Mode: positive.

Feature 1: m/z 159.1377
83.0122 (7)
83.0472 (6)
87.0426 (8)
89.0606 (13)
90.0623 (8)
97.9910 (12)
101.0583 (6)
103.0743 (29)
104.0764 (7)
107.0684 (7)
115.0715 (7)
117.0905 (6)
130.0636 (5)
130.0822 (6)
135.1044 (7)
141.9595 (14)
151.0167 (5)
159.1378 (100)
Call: Composition C9H19O2+; not identified further. A better scan would help confirm this. Eluted at 4.4 min.

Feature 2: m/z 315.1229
77.0383 (4) C6H5+
81.0689 (4) C6H9+
105.0326 (13) C7H5O+
149.0594 (100) C9H9O2+
149.0956 (5) C10H13O+
150.0653 (13)
161.1319 (6)
165.1307 (5)
279.2339 (8)
Call: Tentatively Diethylene glycol dibenzoate, O=C(OCCOCCOC(=O)c1ccccc1)c1ccccc1 or a related isomer (C18H18O5, [M+H]+). Estimated probability 0.58. Eluted at 4.4 min.
Candidates for C18H18O5 [M+H]+, with the chance of each: Diethylene glycol dibenzoate, O=C(OCCOCCOC(=O)c1ccccc1)c1ccccc1, p=0.43; other, p=0.57

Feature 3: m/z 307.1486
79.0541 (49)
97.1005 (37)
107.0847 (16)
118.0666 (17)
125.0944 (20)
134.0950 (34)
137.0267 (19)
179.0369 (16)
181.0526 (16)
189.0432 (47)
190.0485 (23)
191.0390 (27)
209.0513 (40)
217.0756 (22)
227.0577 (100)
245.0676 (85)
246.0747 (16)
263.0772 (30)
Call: By mass alone: 97.1005 C7H13+, 79.0541 C6H7+. Eluted at 4.4 min.

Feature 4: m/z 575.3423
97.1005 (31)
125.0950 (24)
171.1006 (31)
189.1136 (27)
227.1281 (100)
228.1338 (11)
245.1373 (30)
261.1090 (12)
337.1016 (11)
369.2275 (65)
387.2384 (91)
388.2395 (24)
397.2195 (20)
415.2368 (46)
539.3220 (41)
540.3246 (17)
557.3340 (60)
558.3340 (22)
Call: Ion formula probably C29H51O11+. Eluted at 4.5 min.

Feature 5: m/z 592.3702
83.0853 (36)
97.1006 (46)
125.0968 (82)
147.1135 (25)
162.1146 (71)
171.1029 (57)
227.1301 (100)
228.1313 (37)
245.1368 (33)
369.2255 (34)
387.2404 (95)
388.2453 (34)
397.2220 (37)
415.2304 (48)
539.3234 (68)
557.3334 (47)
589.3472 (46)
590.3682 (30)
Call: Composition C29H54NO11+; not identified further. A better scan would help confirm this. Eluted at 4.5 min.

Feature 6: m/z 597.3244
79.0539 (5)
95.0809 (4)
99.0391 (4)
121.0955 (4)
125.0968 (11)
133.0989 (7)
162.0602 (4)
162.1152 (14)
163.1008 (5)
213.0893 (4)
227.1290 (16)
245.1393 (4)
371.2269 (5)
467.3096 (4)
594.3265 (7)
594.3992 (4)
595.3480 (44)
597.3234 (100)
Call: Ion formula probably C29H50NaO11+. This ion alone may not settle the call. Eluted at 4.5 min.

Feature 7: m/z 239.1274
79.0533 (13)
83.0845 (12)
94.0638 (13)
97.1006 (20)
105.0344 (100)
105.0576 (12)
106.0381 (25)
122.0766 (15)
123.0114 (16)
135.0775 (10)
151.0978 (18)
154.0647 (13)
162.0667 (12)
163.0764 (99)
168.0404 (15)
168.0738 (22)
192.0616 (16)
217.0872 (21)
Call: Ion formula probably C13H19O4+. Eluted at 4.5 min.

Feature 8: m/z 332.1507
77.0396 (6)
79.0524 (6)
81.0709 (8)
85.0648 (4) C5H9O+
105.0319 (17)
113.0616 (4)
149.0266 (5)
149.0586 (100) C9H9O2+
150.0640 (14)
155.1059 (7) C9H15O2+
181.0480 (4)
186.1338 (5)
263.1591 (5)
273.0789 (4)
277.2142 (7)
295.2249 (7)
330.2097 (7)
330.2734 (4)
Call: Ion formula probably C18H22NO5+. A better scan would help confirm this. Estimated probability 0.90. Eluted at 4.5 min.

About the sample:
Organism or sample type: Homo sapiens
Instrument: maXis
Preparation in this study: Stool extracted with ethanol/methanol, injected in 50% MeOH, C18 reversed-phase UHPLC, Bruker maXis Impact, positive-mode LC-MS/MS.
Sample metadata: extract: ethanol extraction; material: stool; recent antibiotic use: <6 months
Study: CMI - UVA Fecal Metabolomics 10.11.2018
Repository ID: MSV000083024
